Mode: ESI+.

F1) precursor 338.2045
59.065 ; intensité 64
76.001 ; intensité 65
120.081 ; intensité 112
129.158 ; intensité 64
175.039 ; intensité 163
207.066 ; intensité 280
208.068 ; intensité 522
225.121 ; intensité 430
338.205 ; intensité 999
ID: Ion formula probably C15H29N3NaO4+. A better scan would help confirm this. Observed at 2.7 min.

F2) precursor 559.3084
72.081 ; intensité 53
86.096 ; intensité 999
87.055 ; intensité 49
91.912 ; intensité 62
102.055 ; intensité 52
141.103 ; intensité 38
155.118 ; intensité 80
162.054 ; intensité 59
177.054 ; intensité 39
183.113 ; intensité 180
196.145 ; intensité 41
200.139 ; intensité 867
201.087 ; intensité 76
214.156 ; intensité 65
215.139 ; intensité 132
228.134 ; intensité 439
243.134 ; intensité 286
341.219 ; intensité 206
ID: Ion C24H43N6O9+, likely [M+H]+ of C24H42N6O9; structure open. Observed at 2.7 min.
Peaks:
  m/z 72.081 C4H10N+
  m/z 86.096 C5H12N+
  m/z 87.055 C3H7N2O+
  m/z 102.055 C4H8NO2+
  m/z 155.118 C8H15N2O+
  m/z 162.054 C9H8NO2+
  m/z 183.113 C9H15N2O2+
  m/z 196.145 C10H18N3O+
  m/z 200.139 C9H18N3O2+
  m/z 201.087 C8H13N2O4+
  m/z 215.139 C10H19N2O3+
  m/z 228.134 C10H18N3O3+
  m/z 243.134 C11H19N2O4+
  m/z 341.219 C16H29N4O4+

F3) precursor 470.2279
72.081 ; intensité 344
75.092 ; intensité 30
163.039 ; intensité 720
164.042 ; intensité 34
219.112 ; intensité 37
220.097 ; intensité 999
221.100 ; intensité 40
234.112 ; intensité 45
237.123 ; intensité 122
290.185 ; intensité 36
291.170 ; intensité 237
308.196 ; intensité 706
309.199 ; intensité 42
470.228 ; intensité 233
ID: [M+H]+ of C25H31N3O6; a weak lead is NCCCN(CCCCNC(=O)C=Cc1ccc(O)c(O)c1)C(=O)C=Cc1ccc(O)c(O)c1 or something close to it. Observed at 2.6 min.
Peaks:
  m/z 72.081 C4H10N+
  m/z 163.039 C9H7O3+
  m/z 220.097 C12H14NO3+
  m/z 234.112 C13H16NO3+
  m/z 237.123 C12H17N2O3+
  m/z 291.170 C16H23N2O3+ (loss of C9H9NO3)
  m/z 308.196 C16H26N3O3+ (loss of C9H6O3)
  m/z 470.228 C25H32N3O6+ precursor
Candidates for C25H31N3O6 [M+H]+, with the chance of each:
  Di-caffeoyl-spermidine, O=C(C=Cc1ccc(O)c(O)c1)NCCCCNCCCNC(=O)C=Cc1ccc(O)c(O)c1 30%
  NCCCCN(CCCNC(=O)C=Cc1ccc(O)c(O)c1)C(=O)C=Cc1ccc(O)c(O)c1 11%
  NCCCN(CCCCNC(=O)C=Cc1ccc(O)c(O)c1)C(=O)C=Cc1ccc(O)c(O)c1 6%
  other 53%

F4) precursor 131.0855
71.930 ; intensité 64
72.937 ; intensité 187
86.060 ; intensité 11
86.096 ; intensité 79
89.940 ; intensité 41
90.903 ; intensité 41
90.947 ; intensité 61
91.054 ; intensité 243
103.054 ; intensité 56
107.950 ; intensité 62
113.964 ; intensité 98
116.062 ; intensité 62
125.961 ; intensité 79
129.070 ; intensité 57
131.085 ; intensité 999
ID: Precursor loses C2H4 to 103.054. Small ions: 129.070 C10H9+, 103.054 C8H7+, 91.054 C7H7+. Possible markers: 91.054 (benzyl or tropylium). Observed at 2.5 min.

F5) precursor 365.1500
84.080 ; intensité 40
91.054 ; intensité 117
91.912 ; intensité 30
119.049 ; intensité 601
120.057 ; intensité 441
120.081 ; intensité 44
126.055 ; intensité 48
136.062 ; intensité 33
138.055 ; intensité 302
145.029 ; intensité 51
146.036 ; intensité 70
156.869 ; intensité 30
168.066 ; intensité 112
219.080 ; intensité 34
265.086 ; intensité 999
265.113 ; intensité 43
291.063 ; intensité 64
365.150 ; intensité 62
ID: Ion formula probably C16H26N2NaO4S+. This ion alone may not settle the call. Observed at 2.7 min.
Peaks:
  m/z 84.080 C5H10N+
  m/z 91.054 C7H7+
  m/z 119.049 C8H7O+
  m/z 120.057 C8H8O+•
  m/z 120.081 C8H10N+
  m/z 126.055 C6H8NO2+
  m/z 138.055 C7H8NO2+
  m/z 168.066 C8H10NO3+ (loss of C8H16NNaOS)
  m/z 365.150 C16H26N2NaO4S+ precursor

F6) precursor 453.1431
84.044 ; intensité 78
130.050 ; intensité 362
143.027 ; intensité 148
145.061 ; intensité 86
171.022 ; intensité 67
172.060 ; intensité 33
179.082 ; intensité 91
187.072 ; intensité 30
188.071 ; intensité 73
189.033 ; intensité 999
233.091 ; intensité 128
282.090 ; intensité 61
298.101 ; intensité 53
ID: Ion C19H25N4O7S+, likely [M+H]+ of C19H24N4O7S; structure open. Observed at 2.7 min.
Peaks:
  m/z 84.044 C4H6NO+
  m/z 130.050 C5H8NO3+
  m/z 143.027 C5H7N2OS+
  m/z 145.061 C5H9N2O3+
  m/z 179.082 C9H11N2O2+
  m/z 188.071 C11H10NO2+
  m/z 233.091 C12H13N2O3+
  m/z 282.090 C12H16N3O3S+ (loss of C7H9NO4)
  m/z 298.101 C16H16N3OS+ (loss of C3H9NO6)
Candidates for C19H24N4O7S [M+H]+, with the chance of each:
  CC(=O)NC(CCC(=O)NC(CSC=Nc1ccccc1)C(=O)NCC(=O)O)C(=O)O (in silico) 18%
  other 82%

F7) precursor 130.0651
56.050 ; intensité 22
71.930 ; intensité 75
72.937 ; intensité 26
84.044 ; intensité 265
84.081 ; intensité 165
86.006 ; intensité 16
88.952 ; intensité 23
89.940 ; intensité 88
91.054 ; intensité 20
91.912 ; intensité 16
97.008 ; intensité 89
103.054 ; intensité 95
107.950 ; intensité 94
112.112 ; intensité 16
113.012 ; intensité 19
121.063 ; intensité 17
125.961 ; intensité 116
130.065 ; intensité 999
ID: The ion is C9H8N+. This ion alone may not settle the call. Observed at 2.9 min.

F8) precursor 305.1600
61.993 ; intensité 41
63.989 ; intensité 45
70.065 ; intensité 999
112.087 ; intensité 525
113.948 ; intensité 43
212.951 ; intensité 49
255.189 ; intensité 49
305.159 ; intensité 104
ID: Tentative formulas, best first: C15H21N4O3+ (score 0.57, explains 62%). Top candidate: [M+H]+ of C15H20N4O3. Under C15H21N4O3+: assigned ions: 112.087 C5H10N3+, 70.065 C4H8N+. Observed at 2.8 min.

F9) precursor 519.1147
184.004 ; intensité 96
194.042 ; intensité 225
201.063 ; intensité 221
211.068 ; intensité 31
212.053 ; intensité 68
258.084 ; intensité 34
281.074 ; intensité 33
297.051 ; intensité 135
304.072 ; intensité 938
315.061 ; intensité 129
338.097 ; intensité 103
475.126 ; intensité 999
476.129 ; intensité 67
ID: Ion C20H24N4NaO9S+, likely [M+Na]+ of C20H24N4O9S; structure open. Likely class: Carboxylic acids and derivatives. This ion alone may not settle the call. Observed at 2.7 min.
Peaks:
  m/z 184.004 C5H7NNaO3S+
  m/z 194.042 C7H9NNaO4+
  m/z 201.063 C9H10N2NaO2+
  m/z 475.126 C19H24N4NaO7S+ (loss of CO2)

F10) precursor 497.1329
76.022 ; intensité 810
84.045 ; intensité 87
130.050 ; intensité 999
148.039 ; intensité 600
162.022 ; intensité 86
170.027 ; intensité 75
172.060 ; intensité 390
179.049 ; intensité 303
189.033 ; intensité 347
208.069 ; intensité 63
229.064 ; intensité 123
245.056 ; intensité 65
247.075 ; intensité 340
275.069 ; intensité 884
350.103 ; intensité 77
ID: Ion C20H25N4O9S+, likely [M+H]+ of C20H24N4O9S; structure open. Likely class: Carboxylic acids and derivatives. Observed at 2.7 min.
Peaks:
  m/z 76.022 C2H6NS+
  m/z 84.045 C4H6NO+
  m/z 130.050 C5H8NO3+
  m/z 148.039 C8H6NO2+
  m/z 162.022 C5H8NO3S+
  m/z 170.027 C7H8NO2S+
  m/z 172.060 C7H10NO4+

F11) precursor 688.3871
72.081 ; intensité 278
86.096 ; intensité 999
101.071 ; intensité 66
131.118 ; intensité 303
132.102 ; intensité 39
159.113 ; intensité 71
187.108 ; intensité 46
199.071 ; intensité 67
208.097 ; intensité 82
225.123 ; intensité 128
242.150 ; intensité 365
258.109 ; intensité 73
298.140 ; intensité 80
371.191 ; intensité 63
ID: Ion C30H54N7O11+, likely [M+H]+ of C30H53N7O11; structure open. Likely class: Carboxylic acids and derivatives. Observed at 2.8 min.
Peaks:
  m/z 72.081 C4H10N+
  m/z 86.096 C5H12N+
  m/z 101.071 C4H9N2O+
  m/z 131.118 C6H15N2O+
  m/z 159.113 C7H15N2O2+
  m/z 187.108 C8H15N2O3+
  m/z 199.071 C8H11N2O4+
  m/z 208.097 C11H14NO3+
  m/z 225.123 C11H17N2O3+
  m/z 242.150 C11H20N3O3+
  m/z 258.109 C10H16N3O5+

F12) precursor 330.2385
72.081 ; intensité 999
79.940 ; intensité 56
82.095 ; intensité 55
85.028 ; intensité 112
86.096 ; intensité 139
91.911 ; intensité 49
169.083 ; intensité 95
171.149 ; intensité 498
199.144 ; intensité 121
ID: Ion C16H32N3O4+, likely [M+H]+ of C16H31N3O4; structure open. Observed at 2.6 min.
Peaks:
  m/z 72.081 C4H10N+
  m/z 85.028 C4H5O2+
  m/z 86.096 C5H12N+
  m/z 171.149 C9H19N2O+ (loss of C7H13NO3)
  m/z 199.144 C10H19N2O2+ (loss of C6H13NO2)
Candidates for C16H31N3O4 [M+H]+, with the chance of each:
  Val-Val-Leu, CC(C)CC(NC(=O)C(NC(=O)C(N)C(C)C)C(C)C)C(=O)O 29%
  Val-Val-Ile, CCC(C)C(NC(=O)C(NC(=O)C(N)C(C)C)C(C)C)C(=O)O 18%
  other 53%

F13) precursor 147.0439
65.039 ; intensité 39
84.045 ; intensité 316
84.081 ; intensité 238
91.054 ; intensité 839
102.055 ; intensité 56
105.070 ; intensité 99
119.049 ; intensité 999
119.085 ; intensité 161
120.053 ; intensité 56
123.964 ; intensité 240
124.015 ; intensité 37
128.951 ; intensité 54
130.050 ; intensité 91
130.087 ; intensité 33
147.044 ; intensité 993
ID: Precursor loses CO to 119.049. Small ions: 91.054 C7H7+, 84.081 C5H10N+, 84.045 C4H6NO+. Possible markers: 91.054 (benzyl or tropylium), 84.081 (lysine or pipecolate immonium), 84.045 (glutamate or glutamine fragment). Observed at 2.8 min.

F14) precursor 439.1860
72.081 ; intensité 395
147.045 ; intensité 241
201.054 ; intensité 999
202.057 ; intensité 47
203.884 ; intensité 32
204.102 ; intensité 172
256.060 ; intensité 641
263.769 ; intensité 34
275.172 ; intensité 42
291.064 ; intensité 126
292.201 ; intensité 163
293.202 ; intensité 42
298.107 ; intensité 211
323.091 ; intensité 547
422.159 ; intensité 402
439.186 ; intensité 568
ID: Ion C24H27N2O6+, likely [M+H]+ of C24H26N2O6; structure open. Observed at 3.0 min.
Peaks:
  m/z 72.081 C4H10N+
  m/z 147.045 C9H7O2+
  m/z 201.054 C12H9O3+
  m/z 204.102 C12H14NO2+
  m/z 256.060 C14H10NO4+ (loss of C10H17NO2)
  m/z 291.064 C18H11O4+ (loss of C6H16N2O2)
  m/z 298.107 C17H16NO4+ (loss of C7H11NO2)
  m/z 323.091 C19H15O5+ (loss of C5H12N2O)
  m/z 422.159 C24H24NO6+ (loss of NH3)
  m/z 439.186 C24H27N2O6+ precursor

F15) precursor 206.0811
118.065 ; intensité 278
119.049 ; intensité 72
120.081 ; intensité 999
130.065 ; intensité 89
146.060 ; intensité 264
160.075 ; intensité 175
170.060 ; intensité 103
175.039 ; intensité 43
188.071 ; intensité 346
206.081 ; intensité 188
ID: The ion is C11H12NO3+. A better scan would help confirm this. Observed at 2.6 min.
Peaks:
  m/z 118.065 C8H8N+ (loss of C3H4O3)
  m/z 119.049 C8H7O+ (loss of C3H5NO2)
  m/z 120.081 C8H10N+ (loss of C3H2O3)
  m/z 130.065 C9H8N+ (loss of C2H4O3)
  m/z 146.060 C9H8NO+ (loss of C2H4O2)
  m/z 160.075 C10H10NO+ (loss of CH2O2)
  m/z 170.060 C11H8NO+ (loss of 2 H2O)
  m/z 175.039 C10H7O3+ (loss of CH5N)
  m/z 188.071 C11H10NO2+ (loss of H2O)
  m/z 206.081 C11H12NO3+ precursor
Candidates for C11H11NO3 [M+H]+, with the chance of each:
  3-(2,3-dihydroindol-1-yl)-3-oxopropanoic acid, O=C(O)CC(=O)N1CCc2ccccc21 10%
  other 90%

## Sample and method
Organism or sample type: Mus musculus
Instrument: Q Exactive
Study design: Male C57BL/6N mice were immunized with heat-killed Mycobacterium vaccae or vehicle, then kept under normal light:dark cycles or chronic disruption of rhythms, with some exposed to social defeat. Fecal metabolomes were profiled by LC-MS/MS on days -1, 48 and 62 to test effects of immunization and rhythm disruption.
Social defeat: SD
Setting: normal light:dark cycle
Material: feces
Treatment: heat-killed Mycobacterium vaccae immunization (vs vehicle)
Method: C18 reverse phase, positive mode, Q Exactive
Strain: C57BL/6N
Time: day 48
Latitude and longitude as deposited: 40.10 N, 107.25 W
Dataset: ONR Primary - Stool
